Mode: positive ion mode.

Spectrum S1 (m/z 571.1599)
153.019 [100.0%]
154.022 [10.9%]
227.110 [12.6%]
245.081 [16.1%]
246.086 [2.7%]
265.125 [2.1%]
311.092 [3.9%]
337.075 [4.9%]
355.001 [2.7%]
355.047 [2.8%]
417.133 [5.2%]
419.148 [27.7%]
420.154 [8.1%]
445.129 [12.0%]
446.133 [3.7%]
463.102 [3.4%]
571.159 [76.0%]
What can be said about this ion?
Tentatively Chamaejasmenin B, COc1ccc(C2Oc3cc(O)cc(O)c3C(=O)C2C2C(=O)c3c(O)cc(O)cc3OC2c2ccc(OC)cc2)cc1 or a related isomer (C32H26O10, [M+H]+).
Assigned peaks: m/z 153.019 C7H5O4+; m/z 245.081 C14H13O4+; m/z 417.133 C25H21O6+ loss of C7H6O4; m/z 419.148 C25H23O6+ loss of C7H4O4; m/z 445.129 C26H21O7+ loss of C6H6O3; m/z 571.159 C32H27O10+ (precursor)
Ranked candidates for C32H26O10 [M+H]+: Chamaejasmenin B, COc1ccc(C2Oc3cc(O)cc(O)c3C(=O)C2C2C(=O)c3c(O)cc(O)cc3OC2c2ccc(OC)cc2)cc1: 0.46; something else: 0.54
